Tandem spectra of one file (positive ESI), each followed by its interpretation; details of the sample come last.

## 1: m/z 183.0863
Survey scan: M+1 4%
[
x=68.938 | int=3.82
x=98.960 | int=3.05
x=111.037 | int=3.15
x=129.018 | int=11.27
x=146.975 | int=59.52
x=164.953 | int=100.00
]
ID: Best ion formula, uncertain: C6H15O6+. This scan alone may not settle the call. Some main peaks are unassigned, so the spectrum may be mixed. RT 5552 s. CE 35.

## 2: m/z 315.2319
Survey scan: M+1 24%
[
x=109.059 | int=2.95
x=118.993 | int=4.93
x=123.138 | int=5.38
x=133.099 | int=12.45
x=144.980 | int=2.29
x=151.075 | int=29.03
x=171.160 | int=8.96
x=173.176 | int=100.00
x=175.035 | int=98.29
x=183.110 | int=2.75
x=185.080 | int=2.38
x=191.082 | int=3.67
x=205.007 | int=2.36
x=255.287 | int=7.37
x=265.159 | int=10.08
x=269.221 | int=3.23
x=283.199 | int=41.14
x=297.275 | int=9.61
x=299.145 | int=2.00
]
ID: Unassigned. RT 5600 s. CE 35.

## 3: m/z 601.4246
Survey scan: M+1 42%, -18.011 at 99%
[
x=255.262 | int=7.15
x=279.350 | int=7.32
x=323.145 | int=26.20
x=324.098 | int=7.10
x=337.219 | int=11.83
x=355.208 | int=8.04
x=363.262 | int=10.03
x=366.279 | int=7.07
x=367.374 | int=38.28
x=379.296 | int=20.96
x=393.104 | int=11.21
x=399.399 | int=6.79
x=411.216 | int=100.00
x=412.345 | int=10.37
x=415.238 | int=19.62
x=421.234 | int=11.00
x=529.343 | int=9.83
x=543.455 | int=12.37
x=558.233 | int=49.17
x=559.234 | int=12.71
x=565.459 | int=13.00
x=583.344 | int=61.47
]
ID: Best ion formula, uncertain: C40H57O4+. This scan alone may not settle the call. Some main peaks are unassigned, so the spectrum may be mixed. RT 5644 s. CE 35.

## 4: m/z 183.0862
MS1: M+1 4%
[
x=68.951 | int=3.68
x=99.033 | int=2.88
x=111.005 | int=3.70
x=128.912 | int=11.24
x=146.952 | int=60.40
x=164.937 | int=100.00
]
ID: Best ion formula, uncertain: C6H15O6+. This scan alone may not settle the call. Some main peaks are unassigned, so the spectrum may be mixed. RT 5660 s. CE 35.

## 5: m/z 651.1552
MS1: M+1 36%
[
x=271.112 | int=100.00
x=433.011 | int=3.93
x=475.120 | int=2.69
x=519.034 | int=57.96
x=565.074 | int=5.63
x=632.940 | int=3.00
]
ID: Candidate ion formulas, none certain: C21H37N2O17P2+ (94% of fragment height). RT 5676 s. CE 35.

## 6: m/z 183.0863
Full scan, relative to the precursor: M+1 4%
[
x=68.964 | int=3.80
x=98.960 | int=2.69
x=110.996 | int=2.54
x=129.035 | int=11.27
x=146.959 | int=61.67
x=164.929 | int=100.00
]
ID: Best ion formula, uncertain: C6H15O6+. Some main peaks are unassigned, so the spectrum may be mixed. RT 5690 s. CE 35.

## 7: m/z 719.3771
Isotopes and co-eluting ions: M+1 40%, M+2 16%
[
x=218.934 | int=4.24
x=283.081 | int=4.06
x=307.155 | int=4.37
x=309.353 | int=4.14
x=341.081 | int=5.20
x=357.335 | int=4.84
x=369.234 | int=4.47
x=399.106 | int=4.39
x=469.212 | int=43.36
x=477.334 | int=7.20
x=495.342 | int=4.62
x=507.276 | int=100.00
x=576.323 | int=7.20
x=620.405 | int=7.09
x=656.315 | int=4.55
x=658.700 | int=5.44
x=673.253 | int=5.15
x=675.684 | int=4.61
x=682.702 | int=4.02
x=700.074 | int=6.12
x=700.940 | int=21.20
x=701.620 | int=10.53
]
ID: Candidate ion formulas, none certain: C34H59N2O12S+ (65% of fragment height). RT 5709 s. CE 35.

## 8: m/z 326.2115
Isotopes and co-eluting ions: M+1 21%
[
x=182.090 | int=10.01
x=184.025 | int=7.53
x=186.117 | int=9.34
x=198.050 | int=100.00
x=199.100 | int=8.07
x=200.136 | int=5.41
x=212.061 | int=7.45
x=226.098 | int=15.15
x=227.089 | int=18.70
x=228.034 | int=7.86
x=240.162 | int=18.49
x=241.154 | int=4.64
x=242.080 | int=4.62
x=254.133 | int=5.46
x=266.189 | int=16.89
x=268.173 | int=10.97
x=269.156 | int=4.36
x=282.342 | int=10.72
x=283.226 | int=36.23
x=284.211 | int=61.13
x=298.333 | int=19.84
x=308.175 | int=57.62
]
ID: Best ion formula, uncertain: C21H28NO2+. Some main peaks are unassigned, so the spectrum may be mixed. RT 5816 s. CE 35.

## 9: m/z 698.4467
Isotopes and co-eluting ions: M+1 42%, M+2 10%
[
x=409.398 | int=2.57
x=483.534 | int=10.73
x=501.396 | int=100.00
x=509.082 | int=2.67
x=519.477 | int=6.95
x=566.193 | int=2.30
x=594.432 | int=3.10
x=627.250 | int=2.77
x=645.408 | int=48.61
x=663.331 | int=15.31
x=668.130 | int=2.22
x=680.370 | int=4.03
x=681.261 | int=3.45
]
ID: Candidate ion formulas, none certain: C37H64NO11+ (46% of fragment height). RT 5833 s. CE 35.

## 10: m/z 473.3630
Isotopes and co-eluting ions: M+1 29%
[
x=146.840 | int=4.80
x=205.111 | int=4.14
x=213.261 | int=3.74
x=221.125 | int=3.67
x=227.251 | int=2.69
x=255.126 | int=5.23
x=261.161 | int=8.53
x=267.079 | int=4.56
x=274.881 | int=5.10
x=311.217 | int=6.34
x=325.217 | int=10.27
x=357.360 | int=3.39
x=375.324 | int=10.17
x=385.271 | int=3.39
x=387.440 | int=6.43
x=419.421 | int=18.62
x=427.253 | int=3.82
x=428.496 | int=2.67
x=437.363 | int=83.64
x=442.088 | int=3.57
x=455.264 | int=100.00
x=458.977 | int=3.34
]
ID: Best ion formula, uncertain: C30H49O4+. This scan alone may not settle the call. Some main peaks are unassigned, so the spectrum may be mixed. RT 5854 s. CE 35.

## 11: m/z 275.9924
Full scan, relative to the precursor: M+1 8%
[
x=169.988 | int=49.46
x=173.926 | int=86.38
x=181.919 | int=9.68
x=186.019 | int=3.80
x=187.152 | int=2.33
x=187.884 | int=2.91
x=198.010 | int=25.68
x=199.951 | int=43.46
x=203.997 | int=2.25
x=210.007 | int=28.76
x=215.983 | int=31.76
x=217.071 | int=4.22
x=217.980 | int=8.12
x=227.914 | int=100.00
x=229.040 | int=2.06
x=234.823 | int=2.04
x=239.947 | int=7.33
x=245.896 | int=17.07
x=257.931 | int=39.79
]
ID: Likely inorganic or metal-containing ion. Confidence 0.65. RT 6320 s. CE 35.

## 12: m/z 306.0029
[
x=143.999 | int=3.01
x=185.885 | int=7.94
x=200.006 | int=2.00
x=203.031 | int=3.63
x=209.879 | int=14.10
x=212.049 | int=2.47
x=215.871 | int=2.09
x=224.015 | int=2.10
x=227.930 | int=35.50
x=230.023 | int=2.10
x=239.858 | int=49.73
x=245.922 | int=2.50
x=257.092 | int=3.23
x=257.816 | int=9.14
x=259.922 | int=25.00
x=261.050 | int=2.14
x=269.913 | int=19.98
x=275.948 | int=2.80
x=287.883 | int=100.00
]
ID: Likely inorganic or metal-containing ion. Confidence 0.65. RT 6321 s. CE 35.

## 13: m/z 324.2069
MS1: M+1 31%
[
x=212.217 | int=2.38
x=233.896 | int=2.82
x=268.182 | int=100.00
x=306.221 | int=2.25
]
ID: Best ion formula, uncertain: C20H26N3O+. Confidence 0.89. RT 6324 s. CE 35.
Peaks: 268.182: C19H24O+•

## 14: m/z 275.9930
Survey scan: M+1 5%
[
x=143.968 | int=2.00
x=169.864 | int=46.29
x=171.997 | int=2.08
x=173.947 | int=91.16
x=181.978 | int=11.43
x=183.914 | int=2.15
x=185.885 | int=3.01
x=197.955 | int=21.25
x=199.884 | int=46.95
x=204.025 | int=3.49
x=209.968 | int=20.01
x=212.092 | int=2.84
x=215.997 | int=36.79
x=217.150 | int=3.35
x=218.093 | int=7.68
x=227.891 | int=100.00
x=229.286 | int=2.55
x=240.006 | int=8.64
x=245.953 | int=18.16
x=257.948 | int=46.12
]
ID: Likely inorganic or metal-containing ion. Confidence 0.65. RT 6366 s. CE 35.

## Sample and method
Listed for the study as a whole: Petroselinum crispum, blank sample
Mass spectrometer: LTQ-FT (Thermo Fisher Scientific)
This injection: organism: Petroselinum crispum; treatment: greenhouse grown; tissue: shoot; cultivar: Paramount
Dataset: LC-MS analysis of parsley
